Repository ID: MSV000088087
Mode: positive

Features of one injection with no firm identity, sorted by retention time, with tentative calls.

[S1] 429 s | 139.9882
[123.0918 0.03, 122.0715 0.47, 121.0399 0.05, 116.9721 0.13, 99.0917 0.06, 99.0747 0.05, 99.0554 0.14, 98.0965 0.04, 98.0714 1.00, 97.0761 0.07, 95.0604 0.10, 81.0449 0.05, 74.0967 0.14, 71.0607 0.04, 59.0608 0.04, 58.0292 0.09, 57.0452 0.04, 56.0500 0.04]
Unassigned.

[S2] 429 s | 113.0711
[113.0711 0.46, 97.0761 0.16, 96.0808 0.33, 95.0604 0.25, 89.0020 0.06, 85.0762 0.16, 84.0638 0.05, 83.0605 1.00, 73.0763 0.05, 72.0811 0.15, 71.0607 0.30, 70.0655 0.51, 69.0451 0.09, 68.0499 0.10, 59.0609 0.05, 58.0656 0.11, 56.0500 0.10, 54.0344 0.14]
Ion C5H9N2O+, likely [M+H]+ of C5H8N2O; structure open. Estimated probability 0.77.
Fragment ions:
- 54.0344 C3H4N+ (C2H5NO lost)
- 56.0500 C3H6N+ (C2H3NO lost)
- 58.0656 C3H8N+ (C2HNO lost)
- 59.0609 C2H7N2+ (C3H2O lost)
- 68.0499 C4H6N+ (CH3NO lost)
- 69.0451 C3H5N2+ (C2H4O lost)
- 70.0655 C4H8N+ (HNCO lost)
- 71.0607 C3H7N2+ (C2H2O lost)
- 83.0605 C4H7N2+ (CH2O lost)
- 85.0762 C4H9N2+ (CO lost)
- 95.0604 C5H7N2+ (H2O lost)
- 113.0711 C5H9N2O+ precursor

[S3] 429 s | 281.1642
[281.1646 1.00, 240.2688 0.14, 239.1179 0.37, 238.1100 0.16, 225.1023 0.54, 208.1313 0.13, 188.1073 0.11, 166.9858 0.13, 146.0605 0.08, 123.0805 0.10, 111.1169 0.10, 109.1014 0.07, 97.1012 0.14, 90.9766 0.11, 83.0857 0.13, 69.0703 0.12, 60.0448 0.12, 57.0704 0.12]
Ion formula probably C18H21N2O+. A better scan would help confirm this. Estimated probability 0.65.
Fragment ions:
- 57.0704 C4H9+
- 60.0448 C2H6NO+
- 69.0703 C5H9+
- 83.0857 C6H11+ (C12H10N2O lost)
- 97.1012 C7H13+ (C11H8N2O lost)
- 109.1014 C8H13+ (C10H8N2O lost)
- 111.1169 C8H15+ (C10H6N2O lost)
- 123.0805 C8H11O+ (C10H10N2 lost)
- 146.0605 C9H8NO+ (C9H13N lost)
- 188.1073 C12H14NO+ (C6H7N lost)
- 225.1023 C14H13N2O+ (C4H8 lost)
- 238.1100 C15H14N2O+•
- 239.1179 C15H15N2O+ (C3H6 lost)
- 281.1646 C18H21N2O+ precursor

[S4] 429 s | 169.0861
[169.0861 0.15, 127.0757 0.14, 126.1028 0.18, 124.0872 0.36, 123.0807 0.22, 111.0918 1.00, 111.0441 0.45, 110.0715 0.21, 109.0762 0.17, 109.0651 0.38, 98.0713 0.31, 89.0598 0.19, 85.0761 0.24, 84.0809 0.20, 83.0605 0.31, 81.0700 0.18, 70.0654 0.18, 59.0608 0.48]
Mass differences fit C2H2O to 127.0757, CH2O2 to 123.0807, C2H4O2 to 109.0651. Small ions: 127.0757 C7H11O2+, 124.0872 C6H10N3+, 123.0807 C8H11O+, 111.0918 C6H11N2+, 111.0441 C6H7O2+, 110.0715 C5H8N3+, 109.0762 C6H9N2+, 109.0651 C7H9O+, 98.0713 C4H8N3+, 89.0598 C4H9O2+, 81.0700 C6H9+, 59.0608 C2H7N2+. Often a marker: 110.0715 (histidine immonium), 89.0598 (polyethylene glycol unit); isomers are possible.

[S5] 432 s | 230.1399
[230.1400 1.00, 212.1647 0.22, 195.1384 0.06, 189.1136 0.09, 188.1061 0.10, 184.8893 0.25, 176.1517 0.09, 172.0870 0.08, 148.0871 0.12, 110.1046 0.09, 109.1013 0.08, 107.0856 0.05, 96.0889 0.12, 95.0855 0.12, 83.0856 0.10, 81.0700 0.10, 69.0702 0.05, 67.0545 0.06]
Ion formula probably C12H16N5+. This spectrum alone may not be enough to confirm it.

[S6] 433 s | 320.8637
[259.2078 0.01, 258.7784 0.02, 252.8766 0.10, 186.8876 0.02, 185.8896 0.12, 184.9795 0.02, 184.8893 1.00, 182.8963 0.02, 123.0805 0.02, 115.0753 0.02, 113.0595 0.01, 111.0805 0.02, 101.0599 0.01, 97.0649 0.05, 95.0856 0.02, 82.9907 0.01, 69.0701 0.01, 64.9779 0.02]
Reads as inorganic or metal-containing ion. Estimated probability 0.80.

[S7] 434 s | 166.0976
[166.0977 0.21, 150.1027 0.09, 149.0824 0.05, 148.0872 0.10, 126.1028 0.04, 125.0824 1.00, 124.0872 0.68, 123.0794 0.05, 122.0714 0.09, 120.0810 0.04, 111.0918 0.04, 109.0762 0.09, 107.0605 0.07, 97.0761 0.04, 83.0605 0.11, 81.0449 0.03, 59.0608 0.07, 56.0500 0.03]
Ion C8H12N3O+, likely [M+H]+ of C8H11N3O; structure open.

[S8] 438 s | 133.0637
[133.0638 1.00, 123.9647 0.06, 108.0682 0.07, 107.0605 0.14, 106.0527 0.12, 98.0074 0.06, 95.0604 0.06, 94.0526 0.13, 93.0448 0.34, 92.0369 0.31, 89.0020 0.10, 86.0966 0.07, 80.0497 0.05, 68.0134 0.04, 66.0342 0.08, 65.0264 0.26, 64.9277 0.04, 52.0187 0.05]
Mass differences fit HCN to 106.0527. Small ions: 93.0448 C5H5N2+, 86.0966 C5H12N+, 66.0342 C4H4N+. Often a marker: 86.0966 (leucine or isoleucine immonium); isomers are possible.

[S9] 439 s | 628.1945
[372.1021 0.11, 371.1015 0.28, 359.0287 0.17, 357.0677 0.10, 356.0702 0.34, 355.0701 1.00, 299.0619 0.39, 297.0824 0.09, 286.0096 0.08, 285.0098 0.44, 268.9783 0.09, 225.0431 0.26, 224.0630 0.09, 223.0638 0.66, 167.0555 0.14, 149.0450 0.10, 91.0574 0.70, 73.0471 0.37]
Reads as siloxane background ion. Estimated probability 0.95.

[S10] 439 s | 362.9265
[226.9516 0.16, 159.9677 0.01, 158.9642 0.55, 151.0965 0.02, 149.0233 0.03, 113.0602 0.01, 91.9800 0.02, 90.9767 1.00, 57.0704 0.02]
Reads as salt cluster ion (C5H5O10Na6+). Estimated probability 0.94.

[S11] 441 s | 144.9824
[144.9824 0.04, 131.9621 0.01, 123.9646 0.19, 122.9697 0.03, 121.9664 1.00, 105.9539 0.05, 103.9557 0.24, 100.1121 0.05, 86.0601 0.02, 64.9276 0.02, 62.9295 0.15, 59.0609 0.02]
Reads as inorganic or metal-containing ion. Estimated probability 0.80.

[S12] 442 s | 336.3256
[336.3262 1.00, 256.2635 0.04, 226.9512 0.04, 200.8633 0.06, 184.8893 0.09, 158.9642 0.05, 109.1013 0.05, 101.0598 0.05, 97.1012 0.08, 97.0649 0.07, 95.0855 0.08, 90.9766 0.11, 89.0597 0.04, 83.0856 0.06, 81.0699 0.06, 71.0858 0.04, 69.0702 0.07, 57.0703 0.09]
Ion formula probably C22H42NO+. A better scan would help confirm this. Estimated probability 0.74.
Fragment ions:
- 57.0703 C4H9+
- 69.0702 C5H9+
- 71.0858 C5H11+
- 81.0699 C6H9+
- 83.0856 C6H11+
- 95.0855 C7H11+
- 97.0649 C6H9O+
- 97.1012 C7H13+
- 109.1013 C8H13+
- 256.2635 C16H34NO+ (C6H8 lost)
- 336.3262 C22H42NO+ precursor

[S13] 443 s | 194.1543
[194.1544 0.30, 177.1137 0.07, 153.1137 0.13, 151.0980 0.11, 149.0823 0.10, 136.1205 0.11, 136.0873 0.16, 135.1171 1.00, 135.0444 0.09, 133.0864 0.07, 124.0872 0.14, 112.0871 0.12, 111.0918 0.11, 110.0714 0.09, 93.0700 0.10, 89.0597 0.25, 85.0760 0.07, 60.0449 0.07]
The ion is C12H20NO+. Another ion of the same compound would help confirm this.

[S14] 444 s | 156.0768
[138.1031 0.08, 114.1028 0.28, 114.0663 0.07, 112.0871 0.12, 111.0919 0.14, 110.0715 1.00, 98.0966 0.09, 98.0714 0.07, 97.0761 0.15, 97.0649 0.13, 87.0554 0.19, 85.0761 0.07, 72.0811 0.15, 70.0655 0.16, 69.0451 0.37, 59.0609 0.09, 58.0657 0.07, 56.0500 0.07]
Tentatively histidine, NC(Cc1c[nH]cn1)C(=O)O (C6H9N3O2, [M+H]+). Estimated probability 0.63.
Fragment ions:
- 56.0500 C3H6N+ (C3H4N2O2 lost)
- 58.0657 C3H8N+ (C3H2N2O2 lost)
- 59.0609 C2H7N2+ (C4H3NO2 lost)
- 69.0451 C3H5N2+ (C3H5NO2 lost)
- 70.0655 C4H8N+ (C2H2N2O2 lost)
- 72.0811 C4H10N+ (C2N2O2 lost)
- 85.0761 C4H9N2+ (C2HNO2 lost)
- 87.0554 C3H7N2O+ (C3H3NO lost)
- 97.0761 C5H9N2+ (CHNO2 lost)
- 98.0714 C4H8N3+ (C2H2O2 lost)
- 110.0715 C5H8N3+ (CH2O2 lost)
- 112.0871 C5H10N3+ (CO2 lost)
- 114.0663 C4H8N3O+ (C2H2O lost)
Possible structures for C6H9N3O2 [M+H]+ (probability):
- histidine, NC(Cc1c[nH]cn1)C(=O)O, p=0.63
- other, p=0.37

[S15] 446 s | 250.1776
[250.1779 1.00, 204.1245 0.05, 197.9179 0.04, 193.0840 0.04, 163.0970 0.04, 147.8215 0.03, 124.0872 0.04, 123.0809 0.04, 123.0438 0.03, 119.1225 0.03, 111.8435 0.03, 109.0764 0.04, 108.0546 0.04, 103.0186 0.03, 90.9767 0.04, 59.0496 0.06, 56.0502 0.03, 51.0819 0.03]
The ion is C13H25NNaO2+. Another ion of the same compound would help confirm this.

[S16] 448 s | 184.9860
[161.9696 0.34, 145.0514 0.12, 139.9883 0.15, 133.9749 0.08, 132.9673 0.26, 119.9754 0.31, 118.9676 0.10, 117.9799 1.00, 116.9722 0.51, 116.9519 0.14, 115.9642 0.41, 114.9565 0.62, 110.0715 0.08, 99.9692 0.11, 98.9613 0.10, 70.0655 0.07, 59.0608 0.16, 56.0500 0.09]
Reads as inorganic or metal-containing ion. A better scan would help confirm this. Estimated probability 0.78.

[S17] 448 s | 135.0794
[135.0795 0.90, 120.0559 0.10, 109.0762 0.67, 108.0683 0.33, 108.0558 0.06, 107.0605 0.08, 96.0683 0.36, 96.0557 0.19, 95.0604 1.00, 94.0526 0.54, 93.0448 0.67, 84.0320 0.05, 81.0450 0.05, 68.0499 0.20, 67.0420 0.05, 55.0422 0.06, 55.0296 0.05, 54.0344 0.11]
Mass differences fit HCN to 108.0683. Small ions: 120.0559 C6H6N3+, 108.0558 C5H6N3+, 107.0605 C6H7N2+, 96.0557 C4H6N3+, 95.0604 C5H7N2+, 93.0448 C5H5N2+, 81.0450 C4H5N2+, 68.0499 C4H6N+.

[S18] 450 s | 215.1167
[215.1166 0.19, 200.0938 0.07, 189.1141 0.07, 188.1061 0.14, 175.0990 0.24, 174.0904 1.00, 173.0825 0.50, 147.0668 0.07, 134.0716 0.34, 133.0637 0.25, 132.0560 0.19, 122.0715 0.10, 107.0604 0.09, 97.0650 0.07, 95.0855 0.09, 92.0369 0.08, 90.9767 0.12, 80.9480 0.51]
Mass differences fit HCN to 188.1061. Small ions: 173.0825 C9H9N4+, 147.0668 C7H7N4+, 107.0604 C6H7N2+, 97.0650 C6H9O+, 95.0855 C7H11+.

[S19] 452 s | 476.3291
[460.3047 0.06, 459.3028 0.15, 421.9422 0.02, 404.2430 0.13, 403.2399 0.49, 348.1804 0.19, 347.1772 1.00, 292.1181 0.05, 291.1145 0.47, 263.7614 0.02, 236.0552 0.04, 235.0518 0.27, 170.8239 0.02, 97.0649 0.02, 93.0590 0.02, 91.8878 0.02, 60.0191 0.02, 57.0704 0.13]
Tentatively bis(2,4-ditert-butylphenyl) hydrogen phosphite, CC(C)(C)c1ccc(OP(O)Oc2ccc(C(C)(C)C)cc2C(C)(C)C)c(C(C)(C)C)c1 (C28H43O3P, [M+NH4]+). Likely class: Benzene and substituted derivatives. Estimated probability 0.59.
Fragment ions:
- 57.0704 C4H9+
- 235.0518 C12H12O3P+
- 291.1145 C16H20O3P+ (C12H27N lost)
- 347.1772 C20H28O3P+ (C8H19N lost)
- 403.2399 C24H36O3P+ (C4H11N lost)
- 459.3028 C28H44O3P+ (NH3 lost)
Possible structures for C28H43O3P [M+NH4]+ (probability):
- bis(2,4-ditert-butylphenyl) hydrogen phosphite, CC(C)(C)c1ccc(OP(O)Oc2ccc(C(C)(C)C)cc2C(C)(C)C)c(C(C)(C)C)c1, p=0.59
- other, p=0.41

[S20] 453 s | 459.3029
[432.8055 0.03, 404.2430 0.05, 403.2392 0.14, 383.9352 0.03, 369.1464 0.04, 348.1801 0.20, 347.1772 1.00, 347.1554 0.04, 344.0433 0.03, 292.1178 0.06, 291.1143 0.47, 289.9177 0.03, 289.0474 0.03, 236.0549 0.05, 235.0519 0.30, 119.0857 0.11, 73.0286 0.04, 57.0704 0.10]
Ion C28H44O3P+, likely [M+H]+ of C28H43O3P; structure open. Likely class: Benzene and substituted derivatives. Estimated probability 0.89.
Fragment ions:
- 57.0704 C4H9+
- 119.0857 C9H11+
- 235.0519 C12H12O3P+
- 291.1143 C16H20O3P+ (C12H24 lost)
- 347.1772 C20H28O3P+ (C8H16 lost)
- 403.2392 C24H36O3P+ (C4H8 lost)
Possible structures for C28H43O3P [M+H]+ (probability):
- bis(2,4-ditert-butylphenyl) hydrogen phosphite, CC(C)(C)c1ccc(OP(O)Oc2ccc(C(C)(C)C)cc2C(C)(C)C)c(C(C)(C)C)c1, p=0.49
- bis(3,5-ditert-butylphenyl) hydrogen phosphite, CC(C)(C)c1cc(OP(O)Oc2cc(C(C)(C)C)cc(C(C)(C)C)c2)cc(C(C)(C)C)c1, p=0.03
- bis(3,4-ditert-butylphenyl) hydrogen phosphite, CC(C)(C)c1ccc(OP(O)Oc2ccc(C(C)(C)C)c(C(C)(C)C)c2)cc1C(C)(C)C, p=0.03
- other, p=0.45

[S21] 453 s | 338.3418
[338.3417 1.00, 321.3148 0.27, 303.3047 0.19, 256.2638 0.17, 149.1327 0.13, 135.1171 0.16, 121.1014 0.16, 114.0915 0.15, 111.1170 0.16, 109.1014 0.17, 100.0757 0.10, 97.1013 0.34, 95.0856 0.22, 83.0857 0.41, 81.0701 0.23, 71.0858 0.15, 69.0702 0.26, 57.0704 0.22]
Ion C22H44NO+, likely [M+H]+ of C22H43NO; structure open. Likely class: Fatty Acyls. Estimated probability 0.94.
Fragment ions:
- 57.0704 C4H9+
- 69.0702 C5H9+
- 71.0858 C5H11+
- 81.0701 C6H9+
- 83.0857 C6H11+
- 95.0856 C7H11+
- 97.1013 C7H13+
- 100.0757 C5H10NO+
- 109.1014 C8H13+
- 111.1170 C8H15+
- 114.0915 C6H12NO+
- 121.1014 C9H13+
- 135.1171 C10H15+
- 149.1327 C11H17+ (C11H27NO lost)
- 256.2638 C16H34NO+ (C6H10 lost)
- 303.3047 C22H39+ (H2O + NH3 lost)
- 321.3148 C22H41O+ (NH3 lost)
- 338.3417 C22H44NO+ precursor

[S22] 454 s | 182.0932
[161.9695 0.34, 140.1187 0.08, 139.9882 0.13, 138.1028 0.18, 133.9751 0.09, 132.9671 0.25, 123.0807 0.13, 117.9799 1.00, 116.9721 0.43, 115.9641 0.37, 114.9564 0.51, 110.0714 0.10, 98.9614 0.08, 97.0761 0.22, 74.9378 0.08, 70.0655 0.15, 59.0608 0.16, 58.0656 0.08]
Mass differences fit CO2 to 138.1028. Small ions: 138.1028 C7H12N3+, 123.0807 C8H11O+, 110.0714 C5H8N3+, 97.0761 C5H9N2+, 70.0655 C4H8N+, 59.0608 C2H7N2+, 58.0656 C3H8N+.

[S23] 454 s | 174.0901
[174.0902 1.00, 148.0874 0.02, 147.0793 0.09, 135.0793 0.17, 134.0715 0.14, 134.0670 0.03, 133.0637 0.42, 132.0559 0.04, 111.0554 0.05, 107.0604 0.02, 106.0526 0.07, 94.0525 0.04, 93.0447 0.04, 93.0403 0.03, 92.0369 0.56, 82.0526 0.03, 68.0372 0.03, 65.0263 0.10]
Mass differences fit HCN to 147.0793. Small ions: 134.0715 C7H8N3+, 132.0559 C7H6N3+.

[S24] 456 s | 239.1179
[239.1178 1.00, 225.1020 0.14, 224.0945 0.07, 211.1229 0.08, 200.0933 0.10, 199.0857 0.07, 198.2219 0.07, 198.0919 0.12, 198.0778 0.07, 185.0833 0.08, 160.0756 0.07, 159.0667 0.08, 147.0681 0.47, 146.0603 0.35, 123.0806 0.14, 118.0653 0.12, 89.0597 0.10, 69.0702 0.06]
Ion C15H15N2O+, likely [M+H]+ of C15H14N2O; structure open. A better scan would help confirm this. Estimated probability 0.76.
Fragment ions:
- 69.0702 C5H9+ (C10H6N2O lost)
- 118.0653 C8H8N+ (C7H7NO lost)
- 123.0806 C8H11O+ (C7H4N2 lost)
- 146.0603 C9H8NO+ (C6H7N lost)
- 147.0681 C9H9NO+•
- 160.0756 C10H10NO+ (C5H5N lost)
- 185.0833 C12H11NO+•
- 198.0919 C13H12NO+ (C2H3N lost)
- 211.1229 C14H15N2+ (CO lost)
- 224.0945 C14H12N2O+•
- 225.1020 C14H13N2O+ (CH2 lost)
- 239.1178 C15H15N2O+ precursor

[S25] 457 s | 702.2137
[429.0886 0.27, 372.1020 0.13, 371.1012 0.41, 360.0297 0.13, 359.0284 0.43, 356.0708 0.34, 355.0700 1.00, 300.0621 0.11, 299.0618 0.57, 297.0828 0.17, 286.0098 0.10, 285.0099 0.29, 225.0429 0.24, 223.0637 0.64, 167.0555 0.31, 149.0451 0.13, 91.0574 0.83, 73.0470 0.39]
Reads as siloxane background ion. Estimated probability 0.95.
